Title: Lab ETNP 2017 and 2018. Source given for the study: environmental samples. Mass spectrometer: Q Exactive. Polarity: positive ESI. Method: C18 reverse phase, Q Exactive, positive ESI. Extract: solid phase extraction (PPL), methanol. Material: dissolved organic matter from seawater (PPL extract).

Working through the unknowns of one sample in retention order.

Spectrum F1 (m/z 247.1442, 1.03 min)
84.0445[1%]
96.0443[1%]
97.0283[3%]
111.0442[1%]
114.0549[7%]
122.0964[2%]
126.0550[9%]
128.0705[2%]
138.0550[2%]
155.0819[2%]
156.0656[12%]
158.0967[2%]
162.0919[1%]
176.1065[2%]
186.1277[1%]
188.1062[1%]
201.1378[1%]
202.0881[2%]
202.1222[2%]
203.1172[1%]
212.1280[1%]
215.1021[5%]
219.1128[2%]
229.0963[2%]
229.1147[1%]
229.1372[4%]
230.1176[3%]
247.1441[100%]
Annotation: Ion formula probably C14H19N2O2+. Confidence 0.66.
Fragment ions: 247.1441 = C14H19N2O2+ precursor | 230.1176 = C14H16NO2+ loss of NH3 | 219.1128 = C12H15N2O2+ loss of C2H4 | 203.1172 = C12H15N2O+ loss of C2H4O | 202.1222 = C13H16NO+ loss of CH3NO | 201.1378 = C13H17N2+ loss of CH2O2 | 188.1062 = C12H14NO+ loss of C2H5NO | 186.1277 = C13H16N+ loss of CH3NO2 | 176.1065 = C11H14NO+ loss of C3H5NO | 162.0919 = C10H12NO+ loss of C4H7NO | 158.0967 = C11H12N+ loss of C3H7NO2 | 155.0819 = C7H11N2O2+ loss of C7H8 | 138.0550 = C7H8NO2+ | 128.0705 = C6H10NO2+ | 126.0550 = C6H8NO2+ | 122.0964 = C8H12N+ | 114.0549 = C5H8NO2+ | 111.0442 = C6H7O2+ | 97.0283 = C5H5O2+ | 96.0443 = C5H6NO+ | 84.0445 = C4H6NO+

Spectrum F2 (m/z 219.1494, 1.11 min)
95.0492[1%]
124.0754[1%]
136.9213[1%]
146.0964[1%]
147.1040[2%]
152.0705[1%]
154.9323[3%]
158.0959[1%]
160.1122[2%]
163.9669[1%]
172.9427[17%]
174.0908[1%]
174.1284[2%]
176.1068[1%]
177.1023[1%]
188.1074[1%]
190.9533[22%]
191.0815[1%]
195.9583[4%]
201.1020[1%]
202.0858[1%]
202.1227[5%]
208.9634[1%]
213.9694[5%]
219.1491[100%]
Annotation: Ion formula probably C13H19N2O+. The call may need more than this one scan.

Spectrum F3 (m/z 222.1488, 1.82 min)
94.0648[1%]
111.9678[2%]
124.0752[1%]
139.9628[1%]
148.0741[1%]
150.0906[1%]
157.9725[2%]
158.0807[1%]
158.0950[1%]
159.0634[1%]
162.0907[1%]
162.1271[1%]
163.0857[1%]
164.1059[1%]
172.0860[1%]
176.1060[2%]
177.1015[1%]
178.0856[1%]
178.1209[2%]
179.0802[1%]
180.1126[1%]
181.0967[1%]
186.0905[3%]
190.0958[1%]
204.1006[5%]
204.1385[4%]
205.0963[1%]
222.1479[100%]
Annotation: Ion formula C13H20NO2+; adduct and structure open.

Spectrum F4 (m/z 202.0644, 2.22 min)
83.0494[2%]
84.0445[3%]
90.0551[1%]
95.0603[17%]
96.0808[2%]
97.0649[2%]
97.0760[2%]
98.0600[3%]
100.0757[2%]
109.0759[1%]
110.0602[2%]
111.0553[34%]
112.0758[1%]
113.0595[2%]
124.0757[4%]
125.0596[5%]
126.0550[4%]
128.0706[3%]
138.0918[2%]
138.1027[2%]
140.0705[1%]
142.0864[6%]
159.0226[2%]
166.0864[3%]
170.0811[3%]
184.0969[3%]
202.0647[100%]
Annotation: Ion formula probably C7H12N3O2S+. Confidence 0.75.
Fragment ions: 202.0647 = C7H12N3O2S+ precursor | 159.0226 = C5H7N2O2S+ loss of C2H5N | 142.0864 = C7H12NO2+ loss of N2S | 140.0705 = C7H10NO2+ loss of H2N2S | 138.1027 = C7H12N3+ loss of O2S | 128.0706 = C6H10NO2+ loss of CH2N2S | 126.0550 = C6H8NO2+ loss of CH4N2S | 124.0757 = C7H10NO+ loss of H2N2OS | 111.0553 = C5H7N2O+ loss of C2H5NOS | 110.0602 = C6H8NO+ loss of CH4N2OS | 109.0759 = C6H9N2+ loss of CH3NO2S | 100.0757 = C5H10NO+ | 98.0600 = C5H8NO+ | 97.0760 = C5H9N2+ | 97.0649 = C6H9O+ | 96.0808 = C6H10N+ | 95.0603 = C5H7N2+ | 84.0445 = C4H6NO+ | 83.0494 = C5H7O+

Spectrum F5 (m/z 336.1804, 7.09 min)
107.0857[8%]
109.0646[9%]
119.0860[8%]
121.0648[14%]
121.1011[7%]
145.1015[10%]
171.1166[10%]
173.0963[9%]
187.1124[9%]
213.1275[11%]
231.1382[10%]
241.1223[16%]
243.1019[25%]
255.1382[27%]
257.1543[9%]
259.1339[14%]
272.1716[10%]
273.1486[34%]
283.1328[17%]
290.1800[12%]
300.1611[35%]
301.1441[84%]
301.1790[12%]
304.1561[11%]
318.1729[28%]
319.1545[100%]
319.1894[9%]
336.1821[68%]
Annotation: Likely formula C18H22O5 ([M+NH4]+, ion C18H26NO5+). Confidence 0.76.
Fragment ions: 336.1821 = C18H26NO5+ precursor | 319.1545 = C18H23O5+ loss of NH3 | 301.1441 = C18H21O4+ loss of H2O + NH3 | 283.1328 = C18H19O3+ loss of 2 H2O + NH3 | 273.1486 = C17H21O3+ loss of CH5NO2 | 259.1339 = C16H19O3+ loss of C2H7NO2 | 257.1543 = C17H21O2+ loss of CH5NO3 | 255.1382 = C17H19O2+ loss of CH7NO3 | 243.1019 = C15H15O3+ loss of C3H11NO2 | 241.1223 = C16H17O2+ loss of C2H9NO3 | 231.1382 = C15H19O2+ | 213.1275 = C15H17O+ | 187.1124 = C13H15O+ | 173.0963 = C12H13O+ | 171.1166 = C13H15+ | 145.1015 = C11H13+ | 121.1011 = C9H13+ | 121.0648 = C8H9O+ | 119.0860 = C9H11+ | 109.0646 = C7H9O+ | 107.0857 = C8H11+

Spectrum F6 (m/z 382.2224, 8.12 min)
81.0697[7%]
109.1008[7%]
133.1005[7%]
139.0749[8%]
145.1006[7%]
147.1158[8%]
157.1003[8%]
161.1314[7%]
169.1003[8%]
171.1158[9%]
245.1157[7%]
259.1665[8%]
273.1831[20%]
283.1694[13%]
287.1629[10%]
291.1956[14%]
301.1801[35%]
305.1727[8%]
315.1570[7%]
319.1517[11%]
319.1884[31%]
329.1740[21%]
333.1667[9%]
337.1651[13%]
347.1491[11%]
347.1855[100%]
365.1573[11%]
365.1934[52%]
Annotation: Likely formula C20H28O6 ([M+NH4]+, ion C20H32NO6+). A better scan would help confirm this. Confidence 0.93.
Fragment ions: 347.1855 = C20H27O5+ loss of H2O + NH3 | 337.1651 = C18H25O6+ loss of C2H7N | 329.1740 = C20H25O4+ loss of 2 H2O + NH3 | 301.1801 = C19H25O3+ loss of CH7NO3 | 291.1956 = C18H27O3+ loss of C2H5NO3 | 283.1694 = C19H23O2+ loss of CH9NO4 | 169.1003 = C13H13+ | 157.1003 = C12H13+ | 145.1006 = C11H13+ | 139.0749 = C8H11O2+ | 133.1005 = C10H13+ | 109.1008 = C8H13+ | 81.0697 = C6H9+

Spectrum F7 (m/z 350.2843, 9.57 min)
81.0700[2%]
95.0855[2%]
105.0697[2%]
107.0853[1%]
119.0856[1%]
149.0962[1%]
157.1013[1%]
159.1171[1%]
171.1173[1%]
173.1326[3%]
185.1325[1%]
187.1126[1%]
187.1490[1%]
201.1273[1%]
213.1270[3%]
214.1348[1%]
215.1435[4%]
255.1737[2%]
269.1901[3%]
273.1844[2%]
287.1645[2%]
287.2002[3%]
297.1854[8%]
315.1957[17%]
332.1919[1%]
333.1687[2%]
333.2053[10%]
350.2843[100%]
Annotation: By mass alone: 173.1326 C13H17+, 171.1173 C13H15+, 159.1171 C12H15+, 157.1013 C12H13+, 149.0962 C10H13O+, 119.0856 C9H11+, 107.0853 C8H11+, 105.0697 C8H9+, 95.0855 C7H11+, 81.0700 C6H9+. Formula: undetermined. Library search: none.

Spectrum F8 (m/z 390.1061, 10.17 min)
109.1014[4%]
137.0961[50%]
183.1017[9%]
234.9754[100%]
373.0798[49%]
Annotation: Precursor loses NH3 to 373.0798. By mass alone: 137.0961 C9H13O+. Tentative formulas, best first: C14H21N3O8P+ (score 0.46, explains 87%); C15H21ClN3O7+ (score 0.26, explains 87%); C20H25BrNO2+ (score 0.24, explains 80%). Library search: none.

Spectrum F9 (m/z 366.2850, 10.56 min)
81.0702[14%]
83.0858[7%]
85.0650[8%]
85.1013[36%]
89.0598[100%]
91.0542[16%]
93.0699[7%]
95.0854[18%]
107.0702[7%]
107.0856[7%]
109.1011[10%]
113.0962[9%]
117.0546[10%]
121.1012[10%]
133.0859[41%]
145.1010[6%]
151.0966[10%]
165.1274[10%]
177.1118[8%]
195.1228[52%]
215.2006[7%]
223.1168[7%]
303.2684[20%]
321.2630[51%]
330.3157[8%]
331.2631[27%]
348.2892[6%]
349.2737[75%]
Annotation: Likely formula C18H36O6 ([M+NH4]+, ion C18H40NO6+). Confidence 0.89.
Fragment ions: 321.2630 = C17H37O5+ loss of CH3NO | 223.1168 = C9H19O6+ | 215.2006 = C13H27O2+ | 195.1228 = C8H19O5+ | 177.1118 = C8H17O4+ | 165.1274 = C11H17O+ | 151.0966 = C6H15O4+ | 145.1010 = C11H13+ | 133.0859 = C6H13O3+ | 121.1012 = C9H13+ | 117.0546 = C5H9O3+ | 113.0962 = C7H13O+ | 109.1011 = C8H13+ | 107.0856 = C8H11+ | 107.0702 = C4H11O3+ | 95.0854 = C7H11+ | 93.0699 = C7H9+ | 91.0542 = C7H7+ | 89.0598 = C4H9O2+ | 85.1013 = C6H13+ | 85.0650 = C5H9O+ | 83.0858 = C6H11+ | 81.0702 = C6H9+

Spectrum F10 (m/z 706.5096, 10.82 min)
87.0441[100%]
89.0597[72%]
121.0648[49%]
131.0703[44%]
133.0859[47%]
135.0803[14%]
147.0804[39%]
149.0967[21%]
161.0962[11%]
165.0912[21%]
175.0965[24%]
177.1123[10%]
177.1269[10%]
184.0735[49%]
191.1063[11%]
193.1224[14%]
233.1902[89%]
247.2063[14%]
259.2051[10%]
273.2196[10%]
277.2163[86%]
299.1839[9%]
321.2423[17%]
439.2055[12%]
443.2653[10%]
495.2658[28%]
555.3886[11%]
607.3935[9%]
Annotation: Tentative formulas, best first: C37H72NO11+ (score 0.74, explains 96%). If C37H72NO11+: fragments: 321.2423 C20H33O3+, 277.2163 C18H29O2+, 259.2051 C18H27O+, 247.2063 C17H27O+, 233.1902 C16H25O+, 193.1224 C12H17O2+, 191.1063 C12H15O2+, 177.1269 C12H17O+, 175.0965 C8H15O4+, 165.0912 C10H13O2+, 161.0962 C11H13O+, 149.0967 C10H13O+, 147.0804 C10H11O+, 135.0803 C9H11O+, 131.0703 C6H11O3+, 121.0648 C8H9O+, 87.0441 C4H7O2+. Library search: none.

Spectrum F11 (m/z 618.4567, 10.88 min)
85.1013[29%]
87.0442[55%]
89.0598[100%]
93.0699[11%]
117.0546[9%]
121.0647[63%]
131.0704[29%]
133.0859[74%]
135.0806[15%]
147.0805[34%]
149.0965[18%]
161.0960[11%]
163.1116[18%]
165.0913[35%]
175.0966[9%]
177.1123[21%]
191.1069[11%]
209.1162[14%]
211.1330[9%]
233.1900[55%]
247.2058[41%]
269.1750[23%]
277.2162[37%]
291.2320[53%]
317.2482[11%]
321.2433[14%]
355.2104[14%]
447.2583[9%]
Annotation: Likely formula C33H60O9 ([M+NH4]+, ion C33H64NO9+). Confidence 0.87.
Fragment ions: 447.2583 = C22H39O9+ | 321.2433 = C20H33O3+ | 317.2482 = C21H33O2+ | 291.2320 = C19H31O2+ | 277.2162 = C18H29O2+ | 269.1750 = C15H25O4+ | 247.2058 = C17H27O+ | 233.1900 = C16H25O+ | 211.1330 = C12H19O3+ | 191.1069 = C12H15O2+ | 175.0966 = C8H15O4+ | 165.0913 = C10H13O2+ | 163.1116 = C11H15O+ | 161.0960 = C11H13O+ | 149.0965 = C10H13O+ | 147.0805 = C10H11O+ | 135.0806 = C9H11O+ | 131.0704 = C6H11O3+ | 121.0647 = C8H9O+ | 117.0546 = C5H9O3+ | 93.0699 = C7H9+ | 87.0442 = C4H7O2+ | 85.1013 = C6H13+

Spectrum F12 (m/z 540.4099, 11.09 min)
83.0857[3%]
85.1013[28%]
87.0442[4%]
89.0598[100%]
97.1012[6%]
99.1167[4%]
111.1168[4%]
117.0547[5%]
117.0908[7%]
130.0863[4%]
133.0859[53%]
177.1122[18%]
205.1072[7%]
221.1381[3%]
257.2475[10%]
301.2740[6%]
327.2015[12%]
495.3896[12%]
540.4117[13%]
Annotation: Likely formula C27H54O9 ([M+NH4]+, ion C27H58NO9+). Likely class: Carboxylic acids and derivatives. A better scan would help confirm this. Confidence 0.89.
Fragment ions: 540.4117 = C27H58NO9+ precursor | 495.3896 = C26H55O8+ loss of CH3NO | 327.2015 = C14H31O8+ | 301.2740 = C18H37O3+ | 257.2475 = C16H33O2+ | 205.1072 = C9H17O5+ | 177.1122 = C8H17O4+ | 133.0859 = C6H13O3+ | 117.0908 = C6H13O2+ | 117.0547 = C5H9O3+ | 111.1168 = C8H15+ | 99.1167 = C7H15+ | 97.1012 = C7H13+ | 89.0598 = C4H9O2+ | 87.0442 = C4H7O2+ | 85.1013 = C6H13+

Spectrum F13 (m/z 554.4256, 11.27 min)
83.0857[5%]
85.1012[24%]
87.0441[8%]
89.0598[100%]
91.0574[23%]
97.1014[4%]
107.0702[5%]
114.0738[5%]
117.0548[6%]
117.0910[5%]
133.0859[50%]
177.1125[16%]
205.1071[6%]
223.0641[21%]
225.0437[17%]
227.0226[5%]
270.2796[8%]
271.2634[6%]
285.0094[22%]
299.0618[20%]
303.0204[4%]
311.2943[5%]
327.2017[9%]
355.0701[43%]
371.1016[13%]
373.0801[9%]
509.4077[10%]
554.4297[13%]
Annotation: Tentatively CCCCCCCCCCCCCC(=O)OCCOCCOCCOCCOCCOCCOCCO or a related isomer (C28H56O9, [M+NH4]+). A better scan would help confirm this. Confidence 0.70.
Possible structures for C28H56O9 [M+NH4]+ (probability): CCCCCCCCCCCCCC(=O)OCCOCCOCCOCCOCCOCCOCCO, p=70% | not listed, p=30%
Fragment ions: 554.4297 = C28H60NO9+ precursor | 327.2017 = C14H31O8+ | 271.2634 = C17H35O2+ | 270.2796 = C17H36NO+ | 205.1071 = C9H17O5+ | 177.1125 = C8H17O4+ | 133.0859 = C6H13O3+ | 117.0910 = C6H13O2+ | 117.0548 = C5H9O3+ | 107.0702 = C4H11O3+ | 97.1014 = C7H13+ | 89.0598 = C4H9O2+ | 87.0441 = C4H7O2+ | 85.1012 = C6H13+ | 83.0857 = C6H11+

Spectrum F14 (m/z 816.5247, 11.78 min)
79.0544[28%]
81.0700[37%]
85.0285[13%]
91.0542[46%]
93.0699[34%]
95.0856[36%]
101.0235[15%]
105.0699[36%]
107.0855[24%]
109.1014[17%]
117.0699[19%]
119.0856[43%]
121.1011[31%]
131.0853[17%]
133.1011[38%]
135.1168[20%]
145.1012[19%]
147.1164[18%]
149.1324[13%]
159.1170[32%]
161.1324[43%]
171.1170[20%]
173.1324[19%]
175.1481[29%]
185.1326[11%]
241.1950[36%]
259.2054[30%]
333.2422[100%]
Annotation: By mass alone: 173.1324 C13H17+, 171.1170 C13H15+, 161.1324 C12H17+, 159.1170 C12H15+, 149.1324 C11H17+, 147.1164 C11H15+, 145.1012 C11H13+, 135.1168 C10H15+, 133.1011 C10H13+, 131.0853 C10H11+, 121.1011 C9H13+, 119.0856 C9H11+, 117.0699 C9H9+, 109.1014 C8H13+, 107.0855 C8H11+, 105.0699 C8H9+, 101.0235 C4H5O3+, 95.0856 C7H11+, 93.0699 C7H9+, 91.0542 C7H7+, 85.0285 C4H5O2+, 81.0700 C6H9+, 79.0544 C6H7+. Formula: undetermined. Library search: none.

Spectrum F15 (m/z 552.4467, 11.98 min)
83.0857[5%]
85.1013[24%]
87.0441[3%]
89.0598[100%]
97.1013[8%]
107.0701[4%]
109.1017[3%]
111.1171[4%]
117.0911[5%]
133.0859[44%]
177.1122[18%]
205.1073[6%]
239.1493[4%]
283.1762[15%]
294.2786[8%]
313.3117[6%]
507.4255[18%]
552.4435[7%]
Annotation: Ion formula probably C29H62NO8+. Confidence 0.66.
Fragment ions: 552.4435 = C29H62NO8+ precursor | 507.4255 = C28H59O7+ loss of CH3NO | 294.2786 = C19H36NO+ | 283.1762 = C12H27O7+ | 205.1073 = C9H17O5+ | 117.0911 = C6H13O2+ | 111.1171 = C8H15+ | 97.1013 = C7H13+ | 85.1013 = C6H13+ | 83.0857 = C6H11+

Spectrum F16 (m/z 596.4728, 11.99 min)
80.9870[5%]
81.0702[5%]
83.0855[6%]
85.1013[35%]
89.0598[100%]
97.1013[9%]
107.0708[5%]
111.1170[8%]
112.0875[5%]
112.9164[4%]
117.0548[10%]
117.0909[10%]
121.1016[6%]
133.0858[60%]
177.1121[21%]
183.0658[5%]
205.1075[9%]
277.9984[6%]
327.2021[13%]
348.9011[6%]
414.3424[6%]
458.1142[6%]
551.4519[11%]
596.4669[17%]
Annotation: Precursor loses CH3NO to 551.4519. Tentative formulas, best first: C31H66NO9+ (score 0.73, explains 83%). Top candidate: [M+NH4]+ of C31H62O9. If C31H66NO9+: fragments: 551.4519 C30H63O8+, 327.2021 C14H31O8+, 205.1075 C9H17O5+, 183.0658 C9H11O4+, 121.1016 C9H13+, 117.0909 C6H13O2+, 117.0548 C5H9O3+, 111.1170 C8H15+, 107.0708 C4H11O3+, 97.1013 C7H13+, 85.1013 C6H13+, 83.0855 C6H11+, 81.0702 C6H9+. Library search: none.

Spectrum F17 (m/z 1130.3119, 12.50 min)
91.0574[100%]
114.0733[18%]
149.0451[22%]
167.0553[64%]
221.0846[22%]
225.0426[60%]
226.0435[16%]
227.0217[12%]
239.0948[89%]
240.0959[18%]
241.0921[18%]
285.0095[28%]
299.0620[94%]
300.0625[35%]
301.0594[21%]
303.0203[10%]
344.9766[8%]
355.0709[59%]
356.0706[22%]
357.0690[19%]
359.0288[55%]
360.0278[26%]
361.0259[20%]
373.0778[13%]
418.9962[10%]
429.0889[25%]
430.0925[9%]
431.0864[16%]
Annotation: Likely siloxane background ion. Confidence 0.95.

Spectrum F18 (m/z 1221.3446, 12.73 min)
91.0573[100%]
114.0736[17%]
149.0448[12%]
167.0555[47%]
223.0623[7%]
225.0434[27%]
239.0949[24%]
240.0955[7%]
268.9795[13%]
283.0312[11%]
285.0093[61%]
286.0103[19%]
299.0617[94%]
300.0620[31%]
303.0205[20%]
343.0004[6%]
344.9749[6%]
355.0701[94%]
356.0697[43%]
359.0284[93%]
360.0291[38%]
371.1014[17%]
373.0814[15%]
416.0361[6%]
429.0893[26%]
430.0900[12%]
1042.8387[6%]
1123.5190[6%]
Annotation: Likely siloxane background ion. Confidence 0.95.
